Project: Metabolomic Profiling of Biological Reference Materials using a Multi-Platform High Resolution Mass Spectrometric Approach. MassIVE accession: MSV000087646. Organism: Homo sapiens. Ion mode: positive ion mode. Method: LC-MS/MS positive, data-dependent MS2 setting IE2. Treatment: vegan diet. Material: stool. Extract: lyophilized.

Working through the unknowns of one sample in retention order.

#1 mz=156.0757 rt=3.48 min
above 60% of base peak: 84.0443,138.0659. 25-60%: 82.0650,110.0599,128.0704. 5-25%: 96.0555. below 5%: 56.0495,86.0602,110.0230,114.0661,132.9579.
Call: C6H10N3O2+; most likely C6H9N3O2 as [M+H]+. No structure assigned. (p = 0.71).
Peaks:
- 82.0650 = C5H8N+ (loss of CH2N2O2)
- 84.0443 = C4H6NO+ (loss of C2H4N2O)
- 96.0555 = C4H6N3+ (loss of C2H4O2)
- 138.0659 = C6H8N3O+ (loss of H2O)

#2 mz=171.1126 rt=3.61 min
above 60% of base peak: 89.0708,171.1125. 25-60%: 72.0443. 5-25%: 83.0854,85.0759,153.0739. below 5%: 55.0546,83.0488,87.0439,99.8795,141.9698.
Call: C8H15N2O2+; most likely C8H14N2O2 as [M+H]+. No structure assigned. (p = 0.76).
Peaks:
- 72.0443 = C3H6NO+ (loss of C5H9NO)
- 83.0854 = C6H11+ (loss of C2H4N2O2)
- 85.0759 = C4H9N2+ (loss of C4H6O2)
- 87.0439 = C4H7O2+ (loss of C4H8N2)
- 89.0708 = C3H9N2O+ (loss of C5H6O)
- 171.1125 = C8H15N2O2+ (precursor)

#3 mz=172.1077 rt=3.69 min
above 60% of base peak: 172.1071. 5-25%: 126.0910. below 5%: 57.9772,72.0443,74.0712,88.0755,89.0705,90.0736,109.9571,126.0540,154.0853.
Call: C7H14N3O2+; most likely C7H13N3O2 as [M+H]+. No structure assigned.
